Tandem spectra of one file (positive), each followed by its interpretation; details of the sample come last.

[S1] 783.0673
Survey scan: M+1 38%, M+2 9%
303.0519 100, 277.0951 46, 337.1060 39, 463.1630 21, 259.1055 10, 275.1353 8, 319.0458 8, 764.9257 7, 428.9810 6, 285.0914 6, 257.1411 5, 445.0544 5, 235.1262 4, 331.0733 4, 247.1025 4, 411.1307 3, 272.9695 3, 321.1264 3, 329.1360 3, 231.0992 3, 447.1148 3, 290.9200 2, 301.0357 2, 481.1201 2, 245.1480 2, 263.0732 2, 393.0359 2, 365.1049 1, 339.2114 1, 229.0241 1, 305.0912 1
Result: Best ion formula, uncertain: C34H23O22+. A better scan would help confirm this. Observed at 1213 s. Collision energy 35.

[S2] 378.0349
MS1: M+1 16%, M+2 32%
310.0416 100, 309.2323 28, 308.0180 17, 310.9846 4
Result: Reads as inorganic or metal-containing ion. A better scan would help confirm this. Observed at 1205 s. Collision energy 35.

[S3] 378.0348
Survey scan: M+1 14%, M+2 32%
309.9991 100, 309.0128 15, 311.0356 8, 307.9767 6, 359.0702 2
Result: Reads as inorganic or metal-containing ion. A better scan would help confirm this. Observed at 1212 s. Collision energy 35.

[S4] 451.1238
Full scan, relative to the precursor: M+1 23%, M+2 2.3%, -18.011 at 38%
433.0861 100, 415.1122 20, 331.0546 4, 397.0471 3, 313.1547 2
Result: Best ion formula, uncertain: C21H23O11+. A better scan would help confirm this. Much of the strong signal is not assigned to this ion. Observed at 1203 s. Collision energy 35.

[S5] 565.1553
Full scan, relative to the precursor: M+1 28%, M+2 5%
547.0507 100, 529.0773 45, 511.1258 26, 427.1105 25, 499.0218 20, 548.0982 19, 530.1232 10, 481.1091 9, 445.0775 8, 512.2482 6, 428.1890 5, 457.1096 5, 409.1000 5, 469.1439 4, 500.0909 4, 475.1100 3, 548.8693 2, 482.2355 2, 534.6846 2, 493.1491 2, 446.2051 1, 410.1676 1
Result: Best ion formula, uncertain: C26H29O14+. Much of the strong signal is not assigned to this ion. Observed at 1203 s. Collision energy 35.

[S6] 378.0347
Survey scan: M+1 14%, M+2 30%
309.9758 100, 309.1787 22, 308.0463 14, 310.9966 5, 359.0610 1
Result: Reads as inorganic or metal-containing ion. A better scan would help confirm this. Observed at 1209 s. Collision energy 35.

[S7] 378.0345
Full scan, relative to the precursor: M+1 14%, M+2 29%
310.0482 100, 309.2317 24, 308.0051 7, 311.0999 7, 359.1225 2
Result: Reads as inorganic or metal-containing ion. A better scan would help confirm this. Observed at 1211 s. Collision energy 35.

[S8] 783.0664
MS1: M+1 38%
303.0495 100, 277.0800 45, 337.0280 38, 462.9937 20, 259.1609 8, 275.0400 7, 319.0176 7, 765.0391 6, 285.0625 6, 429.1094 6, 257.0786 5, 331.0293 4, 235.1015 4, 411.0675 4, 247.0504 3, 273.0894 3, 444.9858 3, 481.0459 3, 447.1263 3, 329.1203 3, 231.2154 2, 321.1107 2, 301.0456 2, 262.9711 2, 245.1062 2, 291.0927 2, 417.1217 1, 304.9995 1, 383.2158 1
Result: Best ion formula, uncertain: C34H23O22+. A better scan would help confirm this. Observed at 1211 s. Collision energy 35.
Assigned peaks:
- 331.0293 C12H11O11+
- 303.0495 C15H11O7+
- 275.0400 C10H11O9+
- 257.0786 C15H13O4+

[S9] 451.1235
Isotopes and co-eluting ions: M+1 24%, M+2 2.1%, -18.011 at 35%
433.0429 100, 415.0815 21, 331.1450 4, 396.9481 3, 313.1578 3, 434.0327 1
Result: Best ion formula, uncertain: C21H23O11+. A better scan would help confirm this. Much of the strong signal is not assigned to this ion. Observed at 1206 s. Collision energy 35.

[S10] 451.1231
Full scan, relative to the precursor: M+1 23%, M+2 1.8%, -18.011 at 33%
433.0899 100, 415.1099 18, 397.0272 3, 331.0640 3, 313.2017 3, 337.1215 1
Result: Best ion formula, uncertain: C21H23O11+. A better scan would help confirm this. Much of the strong signal is not assigned to this ion. Observed at 1211 s. Collision energy 35.

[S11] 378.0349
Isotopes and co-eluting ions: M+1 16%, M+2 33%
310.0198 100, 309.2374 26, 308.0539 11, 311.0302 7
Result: Reads as inorganic or metal-containing ion. A better scan would help confirm this. Observed at 1207 s. Collision energy 35.

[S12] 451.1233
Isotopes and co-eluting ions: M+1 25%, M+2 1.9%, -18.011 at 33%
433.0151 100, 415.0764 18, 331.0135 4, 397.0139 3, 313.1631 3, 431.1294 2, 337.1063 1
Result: Best ion formula, uncertain: C21H23O11+. A better scan would help confirm this. Much of the strong signal is not assigned to this ion. Observed at 1213 s. Collision energy 35.

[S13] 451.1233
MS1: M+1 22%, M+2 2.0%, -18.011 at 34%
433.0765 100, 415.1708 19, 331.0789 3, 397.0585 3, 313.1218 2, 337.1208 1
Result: Best ion formula, uncertain: C21H23O11+. A better scan would help confirm this. Much of the strong signal is not assigned to this ion. Observed at 1209 s. Collision energy 35.

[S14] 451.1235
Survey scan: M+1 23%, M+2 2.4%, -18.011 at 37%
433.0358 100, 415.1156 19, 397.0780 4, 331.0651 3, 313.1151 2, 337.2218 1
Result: Best ion formula, uncertain: C21H23O11+. A better scan would help confirm this. Much of the strong signal is not assigned to this ion. Observed at 1205 s. Collision energy 35.

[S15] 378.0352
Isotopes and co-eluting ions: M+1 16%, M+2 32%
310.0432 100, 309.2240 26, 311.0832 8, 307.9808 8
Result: Reads as inorganic or metal-containing ion. A better scan would help confirm this. Observed at 1203 s. Collision energy 35.

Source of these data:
Listed for the study as a whole: Jatropha curcas, blank sample
Acquired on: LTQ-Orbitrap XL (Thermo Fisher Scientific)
This injection: isolate: KDRI2022_SE15_JC0002; dev stage: stage 2; tissue: fruit
Data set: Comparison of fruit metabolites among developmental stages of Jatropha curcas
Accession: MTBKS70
